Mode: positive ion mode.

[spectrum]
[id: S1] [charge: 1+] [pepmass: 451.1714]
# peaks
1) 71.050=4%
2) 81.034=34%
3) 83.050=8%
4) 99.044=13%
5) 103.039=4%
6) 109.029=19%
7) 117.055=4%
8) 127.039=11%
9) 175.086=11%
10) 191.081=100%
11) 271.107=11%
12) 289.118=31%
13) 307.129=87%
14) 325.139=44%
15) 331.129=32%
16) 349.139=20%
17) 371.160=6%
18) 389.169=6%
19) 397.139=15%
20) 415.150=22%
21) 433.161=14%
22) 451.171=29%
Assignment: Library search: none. Formula candidates: C21H27N2O9+ (100% of fragment height). Top candidate: [M+H]+ of C21H26N2O9. Assuming C21H27N2O9+: main product ions: 433.161 C21H25N2O8+, 415.150 C21H23N2O7+, 397.139 C21H21N2O6+, 389.169 C20H25N2O6+, 371.160 C20H23N2O5+, 349.139 C17H21N2O6+, 331.129 C17H19N2O5+, 325.139 C15H21N2O6+, 307.129 C15H19N2O5+, 289.118 C15H17N2O4+, 271.107 C15H15N2O3+, 191.081 C10H11N2O2+, 175.086 C10H11N2O+, 127.039 C6H7O3+, 109.029 C6H5O2+, 103.039 C4H7O3+, 99.044 C5H7O2+, 83.050 C5H7O+, 81.034 C5H5O+. Neutral losses: H2O to 433.161, 2 H2O to 415.150, 3 H2O to 397.139, C6H10O5 to 289.118. Retention time: 265 s.

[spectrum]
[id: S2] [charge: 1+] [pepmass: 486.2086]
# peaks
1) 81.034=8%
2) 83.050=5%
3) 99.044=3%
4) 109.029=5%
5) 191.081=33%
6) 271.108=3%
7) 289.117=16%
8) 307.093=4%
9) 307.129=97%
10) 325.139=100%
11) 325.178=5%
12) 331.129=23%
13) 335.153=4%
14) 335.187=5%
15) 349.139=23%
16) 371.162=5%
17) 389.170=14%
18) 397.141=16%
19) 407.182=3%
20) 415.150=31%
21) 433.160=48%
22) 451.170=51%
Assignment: Likely formula C21H28N2O10 ([M+NH4]+, ion C21H32N3O10+). Confidence 0.72. Retention time: 266 s.
Annotated peaks: 81.034: C5H5O+; 83.050: C5H7O+; 109.029: C6H5O2+; 191.081: C10H11N2O2+; 289.117: C15H17N2O4+; 307.093: C14H15N2O6+; 307.129: C15H19N2O5+; 325.139: C15H21N2O6+; 335.187: C19H27O5+; 349.139: C17H21N2O6+; 371.162: C20H23N2O5+; 389.170: C20H25N2O6+; 397.141: C21H21N2O6+; 415.150: C21H23N2O7+; 433.160: C21H25N2O8+; 451.170: C21H27N2O9+

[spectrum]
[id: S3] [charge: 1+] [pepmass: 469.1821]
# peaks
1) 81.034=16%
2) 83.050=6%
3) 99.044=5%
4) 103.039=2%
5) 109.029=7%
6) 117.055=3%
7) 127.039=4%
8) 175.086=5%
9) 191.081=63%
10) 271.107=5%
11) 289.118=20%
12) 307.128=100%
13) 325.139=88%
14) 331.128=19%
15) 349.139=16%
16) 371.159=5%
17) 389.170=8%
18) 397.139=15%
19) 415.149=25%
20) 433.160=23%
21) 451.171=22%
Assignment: Tentative composition C21H29N2O10+. Confidence 0.85. Retention time: 266 s.
Annotated peaks: 81.034: C5H5O+; 83.050: C5H7O+; 99.044: C5H7O2+; 109.029: C6H5O2+; 127.039: C6H7O3+; 175.086: C10H11N2O+; 191.081: C10H11N2O2+; 271.107: C15H15N2O3+; 289.118: C15H17N2O4+; 307.128: C15H19N2O5+; 325.139: C15H21N2O6+; 331.128: C17H19N2O5+; 349.139: C17H21N2O6+; 371.159: C20H23N2O5+; 389.170: C20H25N2O6+; 397.139: C21H21N2O6+; 415.149: C21H23N2O7+; 433.160: C21H25N2O8+; 451.171: C21H27N2O9+

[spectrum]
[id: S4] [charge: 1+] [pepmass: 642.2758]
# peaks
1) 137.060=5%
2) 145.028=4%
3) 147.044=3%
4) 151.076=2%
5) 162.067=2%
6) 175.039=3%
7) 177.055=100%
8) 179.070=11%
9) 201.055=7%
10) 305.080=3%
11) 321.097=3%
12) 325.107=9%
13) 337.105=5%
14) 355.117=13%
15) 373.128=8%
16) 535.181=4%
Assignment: Likely formula C30H40O14 ([M+NH4]+, ion C30H44NO14+). A better scan would help confirm this. Confidence 0.87. Retention time: 269 s.
Annotated peaks: 137.060: C8H9O2+; 145.028: C9H5O2+; 177.055: C10H9O3+; 179.070: C10H11O3+; 201.055: C12H9O3+; 325.107: C19H17O5+; 373.128: C20H21O7+

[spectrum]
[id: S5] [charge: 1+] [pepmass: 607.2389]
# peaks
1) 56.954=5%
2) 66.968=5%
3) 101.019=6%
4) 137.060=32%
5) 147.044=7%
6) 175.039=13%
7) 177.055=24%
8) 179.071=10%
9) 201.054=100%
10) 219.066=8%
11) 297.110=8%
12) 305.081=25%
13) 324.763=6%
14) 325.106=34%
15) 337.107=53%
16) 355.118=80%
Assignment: Likely formula C30H38O13 ([M+H]+, ion C30H39O13+). A better scan would help confirm this. Confidence 0.75. Retention time: 269 s.
Annotated peaks: 137.060: C8H9O2+; 147.044: C9H7O2+; 175.039: C10H7O3+; 177.055: C10H9O3+; 179.071: C10H11O3+; 201.054: C12H9O3+; 219.066: C12H11O4+; 305.081: C19H13O4+; 325.106: C19H17O5+; 337.107: C20H17O5+; 355.118: C20H19O6+

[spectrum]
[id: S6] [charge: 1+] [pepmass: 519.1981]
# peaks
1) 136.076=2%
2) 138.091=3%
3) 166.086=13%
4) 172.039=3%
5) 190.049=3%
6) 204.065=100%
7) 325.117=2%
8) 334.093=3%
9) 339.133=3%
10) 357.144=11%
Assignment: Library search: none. Formula candidates: C25H31N2O10+ (97% of fragment height). Neutral losses: C6H10O5 to 357.144. Retention time: 270 s.

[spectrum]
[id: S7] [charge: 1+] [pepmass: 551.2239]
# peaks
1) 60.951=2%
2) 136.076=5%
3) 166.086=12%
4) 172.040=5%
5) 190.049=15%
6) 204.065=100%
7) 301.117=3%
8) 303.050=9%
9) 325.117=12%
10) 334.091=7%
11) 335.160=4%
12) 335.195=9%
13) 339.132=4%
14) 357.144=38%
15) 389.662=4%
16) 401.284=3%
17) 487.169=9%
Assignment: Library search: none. Formula candidates: C26H35N2O11+ (91% of fragment height). Fragments with one fitting formula: 136.076 C8H10NO+. Retention time: 271 s.

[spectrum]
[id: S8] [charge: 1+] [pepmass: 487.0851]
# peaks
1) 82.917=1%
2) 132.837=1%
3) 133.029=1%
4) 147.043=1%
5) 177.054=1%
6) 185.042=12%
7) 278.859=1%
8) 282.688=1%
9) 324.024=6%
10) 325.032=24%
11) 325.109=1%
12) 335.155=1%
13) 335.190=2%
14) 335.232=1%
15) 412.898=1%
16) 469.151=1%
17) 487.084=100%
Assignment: [M+Na]+ of C21H20O12; a weak lead is Hyperoside, O=c1c(OC2OC(CO)C(O)C(O)C2O)c(-c2ccc(O)c(O)c2)oc2cc(O)cc(O)c12 or something close to it. Class: Flavonoids. Confidence 0.63. Retention time: 272 s.
Annotated peaks: 185.042: C6H10NaO5+; 324.024: C15H9NaO7+•; 325.032: C15H10NaO7+; 325.109: C19H17O5+; 487.084: C21H20NaO12+ (precursor)
Possible structures for C21H20O12 [M+Na]+ (probability): 63% Hyperoside, O=c1c(OC2OC(CO)C(O)C(O)C2O)c(-c2ccc(O)c(O)c2)oc2cc(O)cc(O)c12; 8% Isoquercitroside, O=c1c(OC2OC(C(O)CO)C(O)C2O)c(-c2ccc(O)c(O)c2)oc2cc(O)cc(O)c12; 29% none of these

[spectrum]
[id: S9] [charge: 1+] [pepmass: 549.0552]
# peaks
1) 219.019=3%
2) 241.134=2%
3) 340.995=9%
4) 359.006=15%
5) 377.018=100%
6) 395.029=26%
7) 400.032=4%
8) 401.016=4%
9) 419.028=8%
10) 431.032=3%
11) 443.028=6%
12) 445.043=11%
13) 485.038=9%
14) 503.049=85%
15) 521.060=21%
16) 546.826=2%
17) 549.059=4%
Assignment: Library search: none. No formula scored well. Neutral losses: CO to 521.060, CH2O2 to 503.049. Retention time: 272 s.

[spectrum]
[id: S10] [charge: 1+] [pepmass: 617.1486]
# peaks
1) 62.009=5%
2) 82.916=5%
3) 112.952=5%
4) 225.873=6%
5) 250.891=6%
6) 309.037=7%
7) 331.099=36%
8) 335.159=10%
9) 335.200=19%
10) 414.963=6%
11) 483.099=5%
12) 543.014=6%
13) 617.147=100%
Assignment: [M+Na]+ of C27H30O15; a weak lead is kaempferol-3-O-rutinoside, CC1OC(OCC2OC(Oc3c(-c4ccc(O)cc4)oc4cc(O)cc(O)c4c3=O)C(O)C(O)C2O)C(O)C(O)C1O or something close to it. Class: Flavonoids. Confidence 0.60. Retention time: 275 s.
Annotated peaks: 309.037: C15H10NaO6+; 331.099: C12H20NaO9+; 617.147: C27H30NaO15+ (precursor)
Possible structures for C27H30O15 [M+Na]+ (probability): 39% kaempferol-3-O-rutinoside, CC1OC(OCC2OC(Oc3c(-c4ccc(O)cc4)oc4cc(O)cc(O)c4c3=O)C(O)C(O)C2O)C(O)C(O)C1O; 12% Kaempferol-7-O-neohesperidoside, CC1OC(OC2C(Oc3cc(O)c4c(=O)c(O)c(-c5ccc(O)cc5)oc4c3)OC(CO)C(O)C2O)C(O)C(O)C1O; 5% CC1OC(OCC2OC(Oc3cc(O)cc4oc(-c5ccc(O)cc5)c(O)c(=O)c34)C(O)C(O)C2O)C(O)C(O)C1O; 4% Multiflorin B, CC1OC(Oc2c(-c3ccc(O)cc3)oc3cc(O)cc(O)c3c2=O)C(O)C(O)C1OC1OC(CO)C(O)C(O)C1O; 4% CC1OC(OC2C(Oc3c(-c4ccc(O)c(O)c4)oc4cccc(O)c4c3=O)OC(CO)C(O)C2O)C(O)C(O)C1O; 36% none of these

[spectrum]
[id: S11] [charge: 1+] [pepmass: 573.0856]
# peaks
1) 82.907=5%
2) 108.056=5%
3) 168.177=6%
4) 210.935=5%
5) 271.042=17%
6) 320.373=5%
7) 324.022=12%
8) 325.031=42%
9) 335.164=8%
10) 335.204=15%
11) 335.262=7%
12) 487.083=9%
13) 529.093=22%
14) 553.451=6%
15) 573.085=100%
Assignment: The ion is C24H22NaO15+. A better scan would help confirm this. Retention time: 281 s.

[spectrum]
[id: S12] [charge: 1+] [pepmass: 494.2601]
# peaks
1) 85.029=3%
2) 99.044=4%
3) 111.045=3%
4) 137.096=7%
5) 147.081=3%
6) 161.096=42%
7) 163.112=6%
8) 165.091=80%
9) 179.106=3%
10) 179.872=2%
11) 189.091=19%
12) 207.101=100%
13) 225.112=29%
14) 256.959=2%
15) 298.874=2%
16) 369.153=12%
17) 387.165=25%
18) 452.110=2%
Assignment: Likely formula C22H36O11 ([M+NH4]+, ion C22H40NO11+). A better scan would help confirm this. Confidence 0.81. Retention time: 282 s.
Annotated peaks: 137.096: C9H13O+; 161.096: C11H13O+; 163.112: C11H15O+; 165.091: C10H13O2+; 189.091: C12H13O2+; 207.101: C12H15O3+; 225.112: C12H17O4+

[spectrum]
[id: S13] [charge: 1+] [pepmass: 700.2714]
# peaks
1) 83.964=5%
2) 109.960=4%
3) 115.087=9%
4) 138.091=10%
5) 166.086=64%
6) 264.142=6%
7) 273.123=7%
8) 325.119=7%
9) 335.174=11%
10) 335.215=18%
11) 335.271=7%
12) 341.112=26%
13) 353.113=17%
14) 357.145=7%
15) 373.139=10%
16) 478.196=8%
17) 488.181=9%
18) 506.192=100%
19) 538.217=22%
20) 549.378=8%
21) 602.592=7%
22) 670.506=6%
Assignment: Tentative composition C34H42N3O13+. Confidence 0.73. Retention time: 283 s.
Annotated peaks: 115.087: C5H11N2O+; 138.091: C8H12NO+; 166.086: C9H12NO2+; 273.123: C15H17N2O3+; 325.119: C18H17N2O4+; 335.174: C18H25NO5+•; 335.271: C20H35N2O2+; 341.112: C18H17N2O5+; 353.113: C19H17N2O5+; 357.145: C19H21N2O5+; 373.139: C19H21N2O6+; 488.181: C27H26N3O6+; 506.192: C27H28N3O7+

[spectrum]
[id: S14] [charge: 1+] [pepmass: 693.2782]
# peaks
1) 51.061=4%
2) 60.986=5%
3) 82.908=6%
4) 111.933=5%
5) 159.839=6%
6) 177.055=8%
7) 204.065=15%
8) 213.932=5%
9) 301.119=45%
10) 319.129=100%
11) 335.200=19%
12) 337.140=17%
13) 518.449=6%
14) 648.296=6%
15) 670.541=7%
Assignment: Likely formula C35H40N4O11 ([M+H]+, ion C35H41N4O11+). Class: Tetrapyrroles and derivatives. Confidence 0.71. Retention time: 285 s.
Annotated peaks: 177.055: C10H9O3+; 204.065: C11H10NO3+; 301.119: C16H17N2O4+; 319.129: C16H19N2O5+; 335.200: C23H27O2+; 337.140: C16H21N2O6+
Possible structures for C35H40N4O11 [M+H]+ (probability): 11% COC(=O)C1C(=O)c2c([nH]c(Cc3[nH]c(C=O)c(C)c3CCO)c2C)C1c1[nH]c(C=C2NC(=O)C(C(O)CO)=C2CO)c(C)c1CCC(=O)O (in silico); 89% none of these

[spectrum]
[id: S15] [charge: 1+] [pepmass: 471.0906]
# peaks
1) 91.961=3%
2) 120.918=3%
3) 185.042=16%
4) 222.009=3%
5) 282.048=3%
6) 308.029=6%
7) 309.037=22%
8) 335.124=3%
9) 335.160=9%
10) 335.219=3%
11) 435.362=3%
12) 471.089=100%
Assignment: Likely formula C21H20O11 ([M+Na]+, ion C21H20NaO11+). A better scan would help confirm this. Confidence 0.92. Retention time: 287 s.
Annotated peaks: 185.042: C6H10NaO5+; 308.029: C15H9NaO6+•; 309.037: C15H10NaO6+; 471.089: C21H20NaO11+ (precursor)
Possible structures for C21H20O11 [M+Na]+ (probability): 10% Maritimetin-6-O-glucoside, O=C1C(=Cc2ccc(O)c(O)c2)Oc2c1ccc(OC1OC(CO)C(O)C(O)C1O)c2O; 4% Luteolin-4'-O-glucoside, O=c1cc(-c2ccc(OC3OC(CO)C(O)C(O)C3O)c(O)c2)oc2cc(O)cc(O)c12; 4% kaempferol-7-O-hexoside, O=c1c(O)c(-c2ccc(O)cc2)oc2cc(OC3OC(CO)C(O)C(O)C3O)cc(O)c12; 3% Kaempferol-3-O-glucoside, O=c1c(OC2OC(CO)C(O)C(O)C2O)c(-c2ccc(O)cc2)oc2cc(O)cc(O)c12; 79% none of these

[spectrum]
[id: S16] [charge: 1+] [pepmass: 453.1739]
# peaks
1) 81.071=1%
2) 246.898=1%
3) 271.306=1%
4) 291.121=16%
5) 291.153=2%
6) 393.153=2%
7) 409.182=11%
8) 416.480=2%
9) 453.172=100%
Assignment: Tentative composition C20H30NaO10+. Confidence 0.74. Retention time: 293 s.
Annotated peaks: 81.071: C6H9+; 291.121: C14H20NaO5+; 393.153: C18H26NaO8+; 409.182: C19H30NaO8+; 453.172: C20H30NaO10+ (precursor)

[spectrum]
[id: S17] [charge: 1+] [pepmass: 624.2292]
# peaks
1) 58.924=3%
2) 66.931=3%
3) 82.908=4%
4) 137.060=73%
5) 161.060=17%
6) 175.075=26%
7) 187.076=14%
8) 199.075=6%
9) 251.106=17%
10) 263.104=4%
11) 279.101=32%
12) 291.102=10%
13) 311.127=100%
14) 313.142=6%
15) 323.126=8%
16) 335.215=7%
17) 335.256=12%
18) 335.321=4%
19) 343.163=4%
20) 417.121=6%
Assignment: Likely formula C29H34O14 ([M+NH4]+, ion C29H38NO14+). Class: 2-arylbenzofuran flavonoids. Confidence 0.89. Retention time: 299 s.
Annotated peaks: 137.060: C8H9O2+; 161.060: C10H9O2+; 175.075: C11H11O2+; 187.076: C12H11O2+; 199.075: C13H11O2+; 251.106: C17H15O2+; 279.101: C18H15O3+; 291.102: C19H15O3+; 311.127: C19H19O4+; 313.142: C19H21O4+; 323.126: C20H19O4+
Possible structures for C29H34O14 [M+NH4]+ (probability): 10% COc1cc(C2Oc3c(OC)cc(C=CCOC4OC(COC(=O)CC(=O)O)C(O)C(O)C4O)cc3C2CO)ccc1O (in silico); 90% none of these

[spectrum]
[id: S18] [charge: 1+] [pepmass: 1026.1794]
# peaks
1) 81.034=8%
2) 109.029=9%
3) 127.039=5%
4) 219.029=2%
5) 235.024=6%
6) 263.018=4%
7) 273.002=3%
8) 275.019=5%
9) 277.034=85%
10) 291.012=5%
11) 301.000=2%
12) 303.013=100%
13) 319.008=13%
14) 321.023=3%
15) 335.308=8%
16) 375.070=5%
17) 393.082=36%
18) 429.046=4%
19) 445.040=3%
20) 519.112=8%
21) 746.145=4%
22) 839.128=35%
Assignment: Tentative composition C45H40NO27+. Class: Tannins. Confidence 0.81. Retention time: 310 s.
Annotated peaks: 81.034: C5H5O+; 109.029: C6H5O2+; 127.039: C6H7O3+; 235.024: C11H7O6+; 275.019: C13H7O7+; 277.034: C13H9O7+; 375.070: C18H15O9+; 393.082: C18H17O10+; 429.046: C20H13O11+; 519.112: C24H23O13+; 839.128: C38H31O22+

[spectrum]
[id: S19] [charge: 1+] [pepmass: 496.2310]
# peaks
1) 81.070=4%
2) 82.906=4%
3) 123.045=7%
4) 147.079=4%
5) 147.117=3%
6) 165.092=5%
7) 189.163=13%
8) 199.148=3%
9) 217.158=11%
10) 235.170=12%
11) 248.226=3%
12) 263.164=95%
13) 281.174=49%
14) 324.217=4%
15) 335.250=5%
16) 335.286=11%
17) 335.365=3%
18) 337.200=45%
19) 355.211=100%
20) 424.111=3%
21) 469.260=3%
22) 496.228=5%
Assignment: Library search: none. No formula scored well. Neutral losses: C2H8NO4P to 355.211. Fragments with one fitting formula: 123.045 C7H7O2+. Retention time: 315 s.

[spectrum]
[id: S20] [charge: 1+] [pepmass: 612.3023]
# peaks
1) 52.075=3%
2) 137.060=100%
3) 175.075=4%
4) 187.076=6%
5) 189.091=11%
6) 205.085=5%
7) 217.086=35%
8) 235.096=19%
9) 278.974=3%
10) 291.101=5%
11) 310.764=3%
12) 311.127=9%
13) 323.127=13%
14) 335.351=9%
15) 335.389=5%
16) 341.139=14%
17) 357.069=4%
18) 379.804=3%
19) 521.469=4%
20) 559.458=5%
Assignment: Likely formula C30H42O12 ([M+NH4]+, ion C30H46NO12+). Class: Lignan glycosides. Confidence 0.86. Retention time: 342 s.
Annotated peaks: 137.060: C8H9O2+; 175.075: C11H11O2+; 187.076: C12H11O2+; 189.091: C12H13O2+; 205.085: C12H13O3+; 217.086: C13H13O3+; 235.096: C13H15O4+; 291.101: C19H15O3+; 311.127: C19H19O4+; 323.127: C20H19O4+

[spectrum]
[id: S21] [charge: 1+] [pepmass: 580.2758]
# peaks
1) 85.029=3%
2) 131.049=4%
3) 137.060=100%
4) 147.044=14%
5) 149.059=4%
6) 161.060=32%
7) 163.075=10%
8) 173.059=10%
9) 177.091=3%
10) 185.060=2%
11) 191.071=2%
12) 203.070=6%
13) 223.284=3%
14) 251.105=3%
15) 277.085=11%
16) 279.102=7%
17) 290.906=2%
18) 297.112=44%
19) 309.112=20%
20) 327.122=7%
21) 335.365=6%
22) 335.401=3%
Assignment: Tentative composition C29H42NO11+. Confidence 0.51. Retention time: 352 s.
Annotated peaks: 137.060: C8H9O2+; 147.044: C9H7O2+; 149.059: C9H9O2+; 161.060: C10H9O2+; 163.075: C10H11O2+; 173.059: C11H9O2+; 203.070: C12H11O3+; 277.085: C18H13O3+; 279.102: C18H15O3+; 297.112: C18H17O4+; 309.112: C19H17O4+; 327.122: C19H19O5+

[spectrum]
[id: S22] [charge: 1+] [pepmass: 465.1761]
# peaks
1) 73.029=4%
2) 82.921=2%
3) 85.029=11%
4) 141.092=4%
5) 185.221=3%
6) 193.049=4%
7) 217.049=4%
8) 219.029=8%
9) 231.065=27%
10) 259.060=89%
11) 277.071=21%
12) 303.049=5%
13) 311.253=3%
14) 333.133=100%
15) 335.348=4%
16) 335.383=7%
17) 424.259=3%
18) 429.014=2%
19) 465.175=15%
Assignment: Likely formula C23H28O10 ([M+H]+, ion C23H29O10+). Confidence 0.75. Retention time: 358 s.
Annotated peaks: 85.029: C4H5O2+; 141.092: C8H13O2+; 193.049: C10H9O4+; 217.049: C12H9O4+; 219.029: C11H7O5+; 231.065: C13H11O4+; 259.060: C14H11O5+; 277.071: C14H13O6+; 303.049: C15H11O7+; 333.133: C18H21O6+; 465.175: C23H29O10+ (precursor)

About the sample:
Species: Ricinus communis
Mass spectrometer: Orbitrap Fusion
Run details: setting: botanical garden, adult live plants; material: stem
Project: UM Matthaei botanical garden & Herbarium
Tags: Plant peptides
